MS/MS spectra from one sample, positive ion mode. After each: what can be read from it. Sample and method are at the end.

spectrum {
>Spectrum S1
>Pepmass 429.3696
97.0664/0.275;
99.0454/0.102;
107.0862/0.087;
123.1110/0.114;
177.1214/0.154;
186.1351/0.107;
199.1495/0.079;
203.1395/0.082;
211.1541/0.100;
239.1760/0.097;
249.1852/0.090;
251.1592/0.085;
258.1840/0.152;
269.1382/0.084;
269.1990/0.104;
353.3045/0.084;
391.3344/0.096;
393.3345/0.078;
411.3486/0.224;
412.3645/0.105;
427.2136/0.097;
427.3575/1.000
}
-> Best ion formula, uncertain: C29H49O2+. This scan alone may not settle the call. tR 507 s.

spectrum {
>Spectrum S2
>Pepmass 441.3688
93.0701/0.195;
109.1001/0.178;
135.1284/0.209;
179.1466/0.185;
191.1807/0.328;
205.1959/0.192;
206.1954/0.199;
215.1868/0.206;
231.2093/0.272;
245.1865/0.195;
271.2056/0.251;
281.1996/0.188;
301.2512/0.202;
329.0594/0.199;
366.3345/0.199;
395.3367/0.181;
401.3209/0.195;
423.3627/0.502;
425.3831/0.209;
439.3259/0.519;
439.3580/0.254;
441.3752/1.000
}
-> Best ion formula, uncertain: C30H49O2+. This scan alone may not settle the call. Much of the strong signal is not assigned to this ion. tR 508 s.

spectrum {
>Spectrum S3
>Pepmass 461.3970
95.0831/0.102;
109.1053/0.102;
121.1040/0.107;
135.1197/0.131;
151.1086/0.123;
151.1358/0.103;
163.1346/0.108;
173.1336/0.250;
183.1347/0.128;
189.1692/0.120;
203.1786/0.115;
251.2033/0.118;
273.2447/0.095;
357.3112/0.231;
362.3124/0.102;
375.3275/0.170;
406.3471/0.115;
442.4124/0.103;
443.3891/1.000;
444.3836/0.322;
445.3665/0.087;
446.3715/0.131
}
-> Best ion formula, uncertain: C30H53O3+. tR 509 s.
Peak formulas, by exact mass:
  163.1346 C8H19O3+
  173.1336 C13H17+
  203.1786 C15H23+
  251.2033 C16H27O2+
  273.2447 C16H33O3+
  375.3275 C25H43O2+ (C5H10O lost)
  443.3891 C30H51O2+ (H2O lost)
  445.3665 C29H49O3+ (CH4 lost)
Structure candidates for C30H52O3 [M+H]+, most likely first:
  Panaxadiol, CC1(C)CCCC(C)(C2CCC3(C)C2C(O)CC2C4(C)CCC(O)C(C)(C)C4CCC23C)O1: 0.16
  24,25-Epoxysunpollenol, CC(CCC1OC1(C)C)C1CCC2(C)C3CCC4(C(C)(C)O)OCCCC4C3(C)CCC12C: 0.05
  none of these: 0.79

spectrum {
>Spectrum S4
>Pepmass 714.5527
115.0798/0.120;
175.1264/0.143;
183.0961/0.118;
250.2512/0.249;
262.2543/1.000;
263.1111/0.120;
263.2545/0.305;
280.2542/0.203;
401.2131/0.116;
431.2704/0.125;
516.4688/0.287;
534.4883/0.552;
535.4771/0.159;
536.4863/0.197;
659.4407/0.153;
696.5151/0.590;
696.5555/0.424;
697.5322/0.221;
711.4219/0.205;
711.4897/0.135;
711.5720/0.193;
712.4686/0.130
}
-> Tentatively the lipid HexCer 34:2;O3 (C40H75NO9, [M+H]+). tR 510 s.
Peak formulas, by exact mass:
  250.2512 C17H32N+
  262.2543 C18H32N+
  263.1111 C11H19O7+
  401.2131 C20H33O8+
  534.4883 C34H64NO3+
  535.4771 C34H63O4+
  536.4863 C37H62NO+
  697.5322 C40H73O9+ (NH3 lost)

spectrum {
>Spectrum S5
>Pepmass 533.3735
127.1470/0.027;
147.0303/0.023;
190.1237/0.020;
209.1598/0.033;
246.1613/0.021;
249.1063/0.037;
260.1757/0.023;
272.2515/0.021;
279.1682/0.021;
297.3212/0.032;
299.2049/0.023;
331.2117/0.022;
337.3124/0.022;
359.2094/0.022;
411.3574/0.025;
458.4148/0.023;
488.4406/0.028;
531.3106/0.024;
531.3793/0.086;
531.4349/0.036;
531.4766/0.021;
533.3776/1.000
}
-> Best ion formula, uncertain: C30H54NaO6+. This ion alone may not settle the call. tR 511 s.

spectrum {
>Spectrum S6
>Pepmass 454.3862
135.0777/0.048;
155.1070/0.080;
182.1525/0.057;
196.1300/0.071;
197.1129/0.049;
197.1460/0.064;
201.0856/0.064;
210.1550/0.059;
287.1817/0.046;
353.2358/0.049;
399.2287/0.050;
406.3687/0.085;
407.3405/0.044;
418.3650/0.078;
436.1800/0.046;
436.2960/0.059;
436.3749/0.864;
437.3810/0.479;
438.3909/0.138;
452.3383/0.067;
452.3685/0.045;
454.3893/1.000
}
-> Composition C27H52NO4+; not identified further. This scan alone may not settle the call. tR 514 s.
Peak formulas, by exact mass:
  155.1070 C9H15O2+
  182.1525 C11H20NO+
  406.3687 C26H48NO2+ (CH4O2 lost)
  418.3650 C27H48NO2+ (2 H2O lost)
  436.3749 C27H50NO3+ (H2O lost)
  454.3893 C27H52NO4+ (precursor)

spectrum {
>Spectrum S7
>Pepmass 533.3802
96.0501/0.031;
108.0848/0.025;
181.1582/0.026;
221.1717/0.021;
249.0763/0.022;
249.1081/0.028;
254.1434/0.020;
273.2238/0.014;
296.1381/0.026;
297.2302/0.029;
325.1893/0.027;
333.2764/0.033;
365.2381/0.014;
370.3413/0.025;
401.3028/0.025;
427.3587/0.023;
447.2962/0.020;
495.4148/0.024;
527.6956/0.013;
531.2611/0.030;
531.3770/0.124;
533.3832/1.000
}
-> Best ion formula, uncertain: C30H54NaO6+. This ion alone may not settle the call. tR 515 s.

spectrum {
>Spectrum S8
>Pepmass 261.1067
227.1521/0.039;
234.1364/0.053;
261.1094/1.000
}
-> Best ion formula, uncertain: C13H18NaO4+. This ion alone may not settle the call. tR 521 s.

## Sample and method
Species: Homo sapiens
MS platform: maXis
Method: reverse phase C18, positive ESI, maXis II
Extract: 80% methanol
Material: skin swab
Treatment: decomposition of donor body outdoors
Clinical group: deceased
Study: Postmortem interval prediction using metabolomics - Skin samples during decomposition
